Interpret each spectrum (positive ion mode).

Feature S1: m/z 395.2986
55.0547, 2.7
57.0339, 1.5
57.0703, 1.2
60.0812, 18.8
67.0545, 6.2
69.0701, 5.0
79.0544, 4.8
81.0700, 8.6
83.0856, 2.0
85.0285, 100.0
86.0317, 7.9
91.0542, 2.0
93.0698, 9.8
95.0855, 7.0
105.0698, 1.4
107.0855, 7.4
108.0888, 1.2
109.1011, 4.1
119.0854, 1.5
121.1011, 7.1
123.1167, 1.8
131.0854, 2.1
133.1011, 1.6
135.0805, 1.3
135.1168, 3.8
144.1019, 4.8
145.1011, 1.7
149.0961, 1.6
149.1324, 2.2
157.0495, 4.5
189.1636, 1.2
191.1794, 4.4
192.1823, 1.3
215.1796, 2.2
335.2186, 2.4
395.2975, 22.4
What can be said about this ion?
Low-mass fragments fit 121.1011 C9H13+, 107.0855 C8H11+, 95.0855 C7H11+, 93.0698 C7H9+, 85.0285 C4H5O2+, 81.0700 C6H9+, 67.0545 C5H7+, 60.0812 C3H10N+. Retention 6.0 min.

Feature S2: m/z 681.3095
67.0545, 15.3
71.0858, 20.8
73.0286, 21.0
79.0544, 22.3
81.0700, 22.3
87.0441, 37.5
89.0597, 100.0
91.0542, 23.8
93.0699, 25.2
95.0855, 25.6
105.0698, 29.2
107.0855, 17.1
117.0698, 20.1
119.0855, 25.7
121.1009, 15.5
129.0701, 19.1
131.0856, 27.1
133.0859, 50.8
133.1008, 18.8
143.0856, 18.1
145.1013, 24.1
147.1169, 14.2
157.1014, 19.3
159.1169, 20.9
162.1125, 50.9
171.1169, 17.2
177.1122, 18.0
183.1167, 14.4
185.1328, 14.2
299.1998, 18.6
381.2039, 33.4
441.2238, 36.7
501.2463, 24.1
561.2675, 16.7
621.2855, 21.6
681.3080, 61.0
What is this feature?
Precursor loses C6H12O6 to 501.2463. Low-mass fragments fit 171.1169 C13H15+, 162.1125 C7H16NO3+, 159.1169 C12H15+, 157.1014 C12H13+, 147.1169 C11H15+, 145.1013 C11H13+, 143.0856 C11H11+, 131.0856 C10H11+, 129.0701 C10H9+, 121.1009 C9H13+, 119.0855 C9H11+, 117.0698 C9H9+, 107.0855 C8H11+, 105.0698 C8H9+, 95.0855 C7H11+, 93.0699 C7H9+, 91.0542 C7H7+, 89.0597 C4H9O2+, 87.0441 C4H7O2+, 81.0700 C6H9+, 79.0544 C6H7+, 73.0286 C3H5O2+, 71.0858 C5H11+, 67.0545 C5H7+. Retention 6.0 min.

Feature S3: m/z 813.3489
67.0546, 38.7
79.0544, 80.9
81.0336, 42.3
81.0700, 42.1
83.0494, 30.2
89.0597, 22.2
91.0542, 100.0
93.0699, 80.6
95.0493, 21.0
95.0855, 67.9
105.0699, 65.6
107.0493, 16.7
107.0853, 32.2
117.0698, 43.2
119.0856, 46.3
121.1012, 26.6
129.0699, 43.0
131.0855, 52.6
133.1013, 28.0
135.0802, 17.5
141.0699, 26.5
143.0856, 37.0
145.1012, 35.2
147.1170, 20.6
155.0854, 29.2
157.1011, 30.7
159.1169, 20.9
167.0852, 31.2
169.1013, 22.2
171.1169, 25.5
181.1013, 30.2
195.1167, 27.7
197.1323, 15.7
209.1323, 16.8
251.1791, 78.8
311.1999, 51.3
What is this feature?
Low-mass fragments fit 171.1169 C13H15+, 169.1013 C13H13+, 159.1169 C12H15+, 157.1011 C12H13+, 155.0854 C12H11+, 147.1170 C11H15+, 145.1012 C11H13+, 143.0856 C11H11+, 141.0699 C11H9+, 131.0855 C10H11+, 129.0699 C10H9+, 121.1012 C9H13+, 119.0856 C9H11+, 117.0698 C9H9+, 107.0853 C8H11+, 107.0493 C7H7O+, 105.0699 C8H9+, 95.0855 C7H11+, 95.0493 C6H7O+, 93.0699 C7H9+, 91.0542 C7H7+, 89.0597 C4H9O2+, 83.0494 C5H7O+, 81.0700 C6H9+, 81.0336 C5H5O+, 79.0544 C6H7+, 67.0546 C5H7+. Retention 5.9 min.

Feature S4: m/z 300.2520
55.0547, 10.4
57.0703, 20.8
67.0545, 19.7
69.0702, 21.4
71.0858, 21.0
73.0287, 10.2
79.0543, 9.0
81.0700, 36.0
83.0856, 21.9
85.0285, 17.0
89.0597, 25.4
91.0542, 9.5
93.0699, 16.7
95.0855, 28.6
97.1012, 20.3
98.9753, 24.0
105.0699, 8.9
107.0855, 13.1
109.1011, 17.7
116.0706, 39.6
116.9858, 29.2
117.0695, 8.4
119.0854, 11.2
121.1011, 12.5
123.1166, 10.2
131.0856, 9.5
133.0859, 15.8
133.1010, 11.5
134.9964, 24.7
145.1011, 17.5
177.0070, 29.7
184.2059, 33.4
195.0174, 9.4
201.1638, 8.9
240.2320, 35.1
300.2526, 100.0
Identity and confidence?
Ion formula probably C17H34NO3+. Estimated probability 0.72. Retention 5.9 min.
Assigned peaks: 55.0547 = C4H7+; 57.0703 = C4H9+; 67.0545 = C5H7+; 69.0702 = C5H9+; 71.0858 = C5H11+; 73.0287 = C3H5O2+; 79.0543 = C6H7+; 81.0700 = C6H9+; 83.0856 = C6H11+; 85.0285 = C4H5O2+; 91.0542 = C7H7+; 93.0699 = C7H9+; 95.0855 = C7H11+; 97.1012 = C7H13+; 105.0699 = C8H9+ loss of C9H25NO3; 107.0855 = C8H11+ loss of C9H23NO3; 109.1011 = C8H13+ loss of C9H21NO3; 116.0706 = C5H10NO2+ loss of C12H24O; 117.0695 = C9H9+ loss of C8H25NO3; 119.0854 = C9H11+ loss of C8H23NO3; 121.1011 = C9H13+ loss of C8H21NO3; 123.1166 = C9H15+ loss of C8H19NO3; 131.0856 = C10H11+ loss of C7H23NO3; 145.1011 = C11H13+ loss of C6H21NO3; 184.2059 = C12H26N+ loss of C5H8O3; 201.1638 = C15H21+ loss of C2H13NO3; 240.2320 = C15H30NO+ loss of C2H4O2; 300.2526 = C17H34NO3+ precursor

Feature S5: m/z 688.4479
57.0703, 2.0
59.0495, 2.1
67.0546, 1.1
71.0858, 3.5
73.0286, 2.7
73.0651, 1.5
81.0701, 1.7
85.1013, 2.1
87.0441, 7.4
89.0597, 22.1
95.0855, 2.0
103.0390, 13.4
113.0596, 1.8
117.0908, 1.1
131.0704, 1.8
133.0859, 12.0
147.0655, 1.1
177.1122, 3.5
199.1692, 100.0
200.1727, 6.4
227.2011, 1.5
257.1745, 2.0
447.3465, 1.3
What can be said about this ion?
Tentatively CCCCCCCCCC(=O)OCCOCCOCCOCCOCCOCCOCCOCCOCCOCCOCC(=O)O (C32H62O14, [M+NH4]+). Likely class: Carboxylic acids and derivatives. Estimated probability 0.50. Retention 6.0 min.
Ranked candidates for C32H62O14 [M+NH4]+: CCCCCCCCCC(=O)OCCOCCOCCOCCOCCOCCOCCOCCOCCOCCOCC(=O)O, p=0.50; CCCCCCCCCC(=O)OCCOC(=O)COCCOCCOCCOCCOCCOCCOCCOCCOCCO (in silico), p=0.05; other, p=0.45
Assigned peaks: 87.0441 = C4H7O2+; 89.0597 = C4H9O2+; 103.0390 = C4H7O3+; 199.1692 = C12H23O2+

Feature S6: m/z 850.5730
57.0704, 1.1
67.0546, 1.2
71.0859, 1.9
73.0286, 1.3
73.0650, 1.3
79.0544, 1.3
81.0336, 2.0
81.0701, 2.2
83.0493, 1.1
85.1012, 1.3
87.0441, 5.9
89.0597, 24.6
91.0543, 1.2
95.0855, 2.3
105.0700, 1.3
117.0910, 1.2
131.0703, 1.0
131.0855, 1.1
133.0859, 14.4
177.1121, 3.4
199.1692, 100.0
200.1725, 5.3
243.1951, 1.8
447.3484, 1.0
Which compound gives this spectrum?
Tentatively CCCCCCCCCC(=O)OCCOCCOCCOCCOCCOCCOCCOCCOCCOCCOCCOCCOCCOCCOCCO (C40H80O17, [M+NH4]+). Estimated probability 0.68. Retention 6.0 min.
Ranked candidates for C40H80O17 [M+NH4]+: CCCCCCCCCC(=O)OCCOCCOCCOCCOCCOCCOCCOCCOCCOCCOCCOCCOCCOCCOCCO, p=0.68; other, p=0.32
Assigned peaks: 87.0441 = C4H7O2+; 89.0597 = C4H9O2+; 199.1692 = C12H23O2+

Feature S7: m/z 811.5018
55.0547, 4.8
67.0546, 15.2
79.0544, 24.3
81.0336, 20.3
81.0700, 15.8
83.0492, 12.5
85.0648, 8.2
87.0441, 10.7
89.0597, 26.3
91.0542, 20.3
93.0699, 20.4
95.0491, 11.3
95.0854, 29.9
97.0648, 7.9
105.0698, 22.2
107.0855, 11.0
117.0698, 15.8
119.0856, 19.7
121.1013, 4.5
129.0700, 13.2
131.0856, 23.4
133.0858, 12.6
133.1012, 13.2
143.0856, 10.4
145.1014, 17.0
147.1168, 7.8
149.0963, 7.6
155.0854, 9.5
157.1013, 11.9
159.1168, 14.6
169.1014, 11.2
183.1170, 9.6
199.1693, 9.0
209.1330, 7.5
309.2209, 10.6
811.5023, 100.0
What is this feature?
Tentatively CCCCCCCCCC(=O)OCCOCCOCCOCCOCCOCCOCCOCCOCCOCCOCCOCCOCCOCCO (C38H76O16, [M+Na]+). Likely class: Fatty Acyls. Another ion of the same compound would help confirm this. Estimated probability 0.68. Retention 5.9 min.
Assigned peaks: 55.0547 = C4H7+; 67.0546 = C5H7+; 79.0544 = C6H7+; 81.0336 = C5H5O+; 81.0700 = C6H9+; 83.0492 = C5H7O+; 85.0648 = C5H9O+; 87.0441 = C4H7O2+; 89.0597 = C4H9O2+; 91.0542 = C7H7+; 93.0699 = C7H9+; 95.0491 = C6H7O+; 95.0854 = C7H11+; 97.0648 = C6H9O+; 105.0698 = C8H9+; 107.0855 = C8H11+; 117.0698 = C9H9+; 119.0856 = C9H11+; 121.1013 = C9H13+; 129.0700 = C10H9+; 131.0856 = C10H11+; 143.0856 = C11H11+; 145.1014 = C11H13+; 147.1168 = C11H15+; 149.0963 = C10H13O+; 155.0854 = C12H11+; 157.1013 = C12H13+; 159.1168 = C12H15+; 169.1014 = C13H13+; 183.1170 = C14H15+; 199.1693 = C12H23O2+; 209.1330 = C16H17+; 309.2209 = C22H29O+; 811.5023 = C38H76NaO16+ precursor

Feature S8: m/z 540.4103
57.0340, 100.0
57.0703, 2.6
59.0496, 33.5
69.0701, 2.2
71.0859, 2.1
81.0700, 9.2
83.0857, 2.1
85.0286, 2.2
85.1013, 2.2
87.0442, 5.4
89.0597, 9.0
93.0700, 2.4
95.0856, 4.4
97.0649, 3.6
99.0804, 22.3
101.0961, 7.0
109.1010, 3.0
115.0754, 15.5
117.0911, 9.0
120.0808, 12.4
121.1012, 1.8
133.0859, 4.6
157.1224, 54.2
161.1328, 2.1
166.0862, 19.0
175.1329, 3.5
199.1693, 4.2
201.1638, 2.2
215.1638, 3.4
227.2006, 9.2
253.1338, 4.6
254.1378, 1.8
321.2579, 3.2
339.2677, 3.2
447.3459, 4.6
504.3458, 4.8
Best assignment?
Likely formula C27H54O9 ([M+NH4]+, ion C27H58NO9+). This scan alone may not settle the call. Estimated probability 0.72. Retention 5.9 min.
Ranked candidates for C27H54O9 [M+NH4]+: C=CCOCC(C)OCC(C)OCC(C)OCC(C)OCC(C)OCC(C)OCC(C)OCC(C)O (in silico), p=0.07; C=CCOC(C)COC(C)COC(C)COC(C)COC(C)COC(C)COC(C)COC(C)CO (in silico), p=0.04; other, p=0.89
Assigned peaks: 57.0340 = C3H5O+; 59.0496 = C3H7O+; 81.0700 = C6H9+; 87.0442 = C4H7O2+; 89.0597 = C4H9O2+; 95.0856 = C7H11+; 99.0804 = C6H11O+; 101.0961 = C6H13O+; 115.0754 = C6H11O2+; 117.0911 = C6H13O2+; 157.1224 = C9H17O2+; 166.0862 = C9H12NO2+; 199.1693 = C12H23O2+; 227.2006 = C14H27O2+

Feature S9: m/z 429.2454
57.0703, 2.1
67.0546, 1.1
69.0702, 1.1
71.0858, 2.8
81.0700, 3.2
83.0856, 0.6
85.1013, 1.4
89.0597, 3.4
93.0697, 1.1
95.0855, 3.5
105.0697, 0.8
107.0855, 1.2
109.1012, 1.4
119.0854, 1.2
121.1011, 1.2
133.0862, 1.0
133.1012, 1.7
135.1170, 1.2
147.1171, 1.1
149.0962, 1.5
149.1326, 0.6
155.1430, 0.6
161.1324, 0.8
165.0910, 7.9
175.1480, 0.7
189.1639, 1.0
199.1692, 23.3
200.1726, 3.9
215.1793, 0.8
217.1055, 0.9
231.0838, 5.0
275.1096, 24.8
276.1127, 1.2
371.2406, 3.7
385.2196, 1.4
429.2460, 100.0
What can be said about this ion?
Tentatively CCCCCCCCCC(=O)OCCOCCOCCOCCOCC(=O)O (C20H38O8, [M+Na]+). Estimated probability 0.57. Retention 5.9 min.
Ranked candidates for C20H38O8 [M+Na]+: CCCCCCCCCC(=O)OCCOCCOCCOCCOCC(=O)O, p=0.57; other, p=0.43
Assigned peaks: 57.0703 = C4H9+; 67.0546 = C5H7+; 69.0702 = C5H9+; 71.0858 = C5H11+; 81.0700 = C6H9+; 85.1013 = C6H13+; 89.0597 = C4H9O2+; 93.0697 = C7H9+; 95.0855 = C7H11+; 107.0855 = C8H11+; 109.1012 = C8H13+; 119.0854 = C9H11+; 121.1011 = C9H13+; 135.1170 = C10H15+; 147.1171 = C11H15+; 149.0962 = C10H13O+; 165.0910 = C10H13O2+; 189.1639 = C14H21+; 199.1692 = C12H23O2+; 231.0838 = C8H16NaO6+ loss of C12H22O2; 275.1096 = C10H20NaO7+ loss of C10H18O; 371.2406 = C18H36NaO6+ loss of C2H2O2; 385.2196 = C18H34NaO7+ loss of C2H4O; 429.2460 = C20H38NaO8+ precursor

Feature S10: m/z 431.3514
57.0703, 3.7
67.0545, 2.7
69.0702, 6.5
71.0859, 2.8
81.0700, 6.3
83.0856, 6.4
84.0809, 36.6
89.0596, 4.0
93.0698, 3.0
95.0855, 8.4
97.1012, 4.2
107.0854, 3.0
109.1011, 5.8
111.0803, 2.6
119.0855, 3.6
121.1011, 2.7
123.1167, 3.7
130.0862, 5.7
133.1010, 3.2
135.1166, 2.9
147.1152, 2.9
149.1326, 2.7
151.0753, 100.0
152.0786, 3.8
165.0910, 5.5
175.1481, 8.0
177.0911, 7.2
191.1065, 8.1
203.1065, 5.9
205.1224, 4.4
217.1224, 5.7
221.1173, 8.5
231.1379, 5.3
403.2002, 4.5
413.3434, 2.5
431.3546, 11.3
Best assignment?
Low-mass fragments fit 130.0862 C6H12NO2+, 109.1011 C8H13+, 95.0855 C7H11+, 84.0809 C5H10N+, 83.0856 C6H11+, 81.0700 C6H9+, 69.0702 C5H9+. Retention 5.9 min.

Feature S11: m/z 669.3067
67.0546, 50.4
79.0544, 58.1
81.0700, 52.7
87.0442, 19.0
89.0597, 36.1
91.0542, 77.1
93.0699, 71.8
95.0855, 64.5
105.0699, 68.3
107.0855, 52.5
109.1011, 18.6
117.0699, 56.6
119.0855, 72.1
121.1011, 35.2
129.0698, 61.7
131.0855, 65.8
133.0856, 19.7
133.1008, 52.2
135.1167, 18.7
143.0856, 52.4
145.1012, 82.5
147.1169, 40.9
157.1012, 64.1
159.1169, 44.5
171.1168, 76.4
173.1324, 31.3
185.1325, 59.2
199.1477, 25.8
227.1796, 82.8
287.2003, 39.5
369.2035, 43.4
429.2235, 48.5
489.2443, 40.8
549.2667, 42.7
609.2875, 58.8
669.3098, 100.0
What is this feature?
Precursor loses C2H4O2 to 609.2875, C6H12O6 to 489.2443. Low-mass fragments fit 173.1324 C13H17+, 171.1168 C13H15+, 159.1169 C12H15+, 157.1012 C12H13+, 147.1169 C11H15+, 145.1012 C11H13+, 143.0856 C11H11+, 135.1167 C10H15+, 131.0855 C10H11+, 129.0698 C10H9+, 121.1011 C9H13+, 119.0855 C9H11+, 117.0699 C9H9+, 109.1011 C8H13+, 107.0855 C8H11+, 105.0699 C8H9+, 95.0855 C7H11+, 93.0699 C7H9+, 91.0542 C7H7+, 89.0597 C4H9O2+, 87.0442 C4H7O2+, 81.0700 C6H9+, 79.0544 C6H7+, 67.0546 C5H7+. Formula candidates: C28H49N2O16+ (100% of fragment height); C40H45O9+ (100% of fragment height). Retention 6.0 min.

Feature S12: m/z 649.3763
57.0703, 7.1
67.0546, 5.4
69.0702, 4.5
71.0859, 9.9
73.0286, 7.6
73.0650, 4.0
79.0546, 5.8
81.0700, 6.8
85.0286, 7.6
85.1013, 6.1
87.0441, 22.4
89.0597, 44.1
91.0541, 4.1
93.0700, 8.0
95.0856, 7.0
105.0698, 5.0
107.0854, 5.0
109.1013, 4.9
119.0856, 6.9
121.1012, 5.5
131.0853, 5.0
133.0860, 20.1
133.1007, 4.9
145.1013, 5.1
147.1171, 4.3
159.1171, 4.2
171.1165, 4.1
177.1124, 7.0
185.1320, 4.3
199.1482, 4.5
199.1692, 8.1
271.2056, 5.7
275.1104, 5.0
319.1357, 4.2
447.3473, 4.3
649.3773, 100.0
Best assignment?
Tentatively CCCCCCCCCC(=O)OCCOCCOCCOCCOCCOCCOCCOCCOCCOCC(=O)O (C30H58O13, [M+Na]+). This scan alone may not settle the call. Estimated probability 0.61. Retention 6.0 min.
Ranked candidates for C30H58O13 [M+Na]+: CCCCCCCCCC(=O)OCCOCCOCCOCCOCCOCCOCCOCCOCCOCC(=O)O, p=0.61; other, p=0.39
Assigned peaks: 57.0703 = C4H9+; 67.0546 = C5H7+; 69.0702 = C5H9+; 71.0859 = C5H11+; 73.0286 = C3H5O2+; 73.0650 = C4H9O+; 79.0546 = C6H7+; 81.0700 = C6H9+; 85.0286 = C4H5O2+; 85.1013 = C6H13+; 87.0441 = C4H7O2+; 89.0597 = C4H9O2+; 91.0541 = C7H7+; 93.0700 = C7H9+; 95.0856 = C7H11+; 105.0698 = C8H9+; 107.0854 = C8H11+; 109.1013 = C8H13+; 119.0856 = C9H11+; 121.1012 = C9H13+; 131.0853 = C10H11+; 145.1013 = C11H13+; 147.1171 = C11H15+; 159.1171 = C12H15+; 171.1165 = C13H15+; 177.1124 = C8H17O4+; 185.1320 = C14H17+; 199.1482 = C15H19+; 199.1692 = C12H23O2+; 271.2056 = C19H27O+; 275.1104 = C10H20NaO7+; 319.1357 = C12H24NaO8+; 447.3473 = C28H47O4+; 649.3773 = C30H58NaO13+ precursor

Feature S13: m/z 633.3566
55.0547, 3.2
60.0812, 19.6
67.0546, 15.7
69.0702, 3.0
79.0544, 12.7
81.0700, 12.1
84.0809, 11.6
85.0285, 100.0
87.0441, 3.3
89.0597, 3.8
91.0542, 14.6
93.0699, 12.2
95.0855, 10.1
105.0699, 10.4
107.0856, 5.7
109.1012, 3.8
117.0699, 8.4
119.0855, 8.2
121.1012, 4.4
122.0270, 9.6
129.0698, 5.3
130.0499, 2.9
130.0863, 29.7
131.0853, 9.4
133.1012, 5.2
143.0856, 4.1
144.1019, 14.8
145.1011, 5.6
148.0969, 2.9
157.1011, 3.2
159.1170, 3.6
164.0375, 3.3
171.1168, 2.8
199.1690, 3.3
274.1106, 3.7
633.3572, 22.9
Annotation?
Low-mass fragments fit 145.1011 C11H13+, 144.1019 C7H14NO2+, 131.0853 C10H11+, 130.0863 C6H12NO2+, 129.0698 C10H9+, 119.0855 C9H11+, 117.0699 C9H9+, 107.0856 C8H11+, 105.0699 C8H9+, 95.0855 C7H11+, 93.0699 C7H9+, 91.0542 C7H7+, 85.0285 C4H5O2+, 84.0809 C5H10N+, 81.0700 C6H9+, 79.0544 C6H7+, 67.0546 C5H7+, 60.0812 C3H10N+. Formula candidates: C34H53N2O7S+ (100% of fragment height). Retention 6.0 min.

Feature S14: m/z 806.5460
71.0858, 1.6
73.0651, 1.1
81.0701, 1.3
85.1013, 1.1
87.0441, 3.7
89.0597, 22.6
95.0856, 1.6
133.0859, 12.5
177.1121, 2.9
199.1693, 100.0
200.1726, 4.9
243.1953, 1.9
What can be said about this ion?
[M+NH4]+ of C38H76O16, probably CCCCCCCCCC(=O)OCCOCCOCCOCCOCCOCCOCCOCCOCCOCCOCCOCCOCCOCCO. Estimated probability 0.73. Retention 5.9 min.
Ranked candidates for C38H76O16 [M+NH4]+: CCCCCCCCCC(=O)OCCOCCOCCOCCOCCOCCOCCOCCOCCOCCOCCOCCOCCOCCO, p=0.73; other, p=0.27
Assigned peaks: 89.0597 = C4H9O2+ (piece *CCOCCO); 199.1693 = C12H23O2+ (piece *CCOC(=O)CCCCCCCCC)

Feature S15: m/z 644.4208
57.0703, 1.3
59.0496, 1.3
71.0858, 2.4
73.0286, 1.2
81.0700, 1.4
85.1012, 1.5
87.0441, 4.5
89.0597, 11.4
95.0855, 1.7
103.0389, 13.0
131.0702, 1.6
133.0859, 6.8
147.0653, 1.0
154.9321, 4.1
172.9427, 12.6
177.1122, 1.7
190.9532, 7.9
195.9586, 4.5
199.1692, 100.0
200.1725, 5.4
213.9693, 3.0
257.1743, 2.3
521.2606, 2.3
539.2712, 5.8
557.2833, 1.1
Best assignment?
[M+NH4]+ of C30H58O13, probably CCCCCCCCCC(=O)OCCOCCOCCOCCOCCOCCOCCOCCOCCOCC(=O)O. Estimated probability 0.77. Retention 6.0 min.
Ranked candidates for C30H58O13 [M+NH4]+: CCCCCCCCCC(=O)OCCOCCOCCOCCOCCOCCOCCOCCOCCOCC(=O)O, p=0.77; other, p=0.23
Assigned peaks: 87.0441 = C4H7O2+; 89.0597 = C4H9O2+; 103.0389 = C4H7O3+ (piece *CCOCC(=O)O); 199.1692 = C12H23O2+ (piece *CCOC(=O)CCCCCCCCC)

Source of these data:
Sample origin: Homo sapiens
Acquired on: Q Exactive
Study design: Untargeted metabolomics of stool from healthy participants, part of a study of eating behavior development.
Sample: extract: ethanol-water (9:1); method: C18 RP-UHPLC, Q Exactive, positive mode; material: stool; clinical group: healthy
Project: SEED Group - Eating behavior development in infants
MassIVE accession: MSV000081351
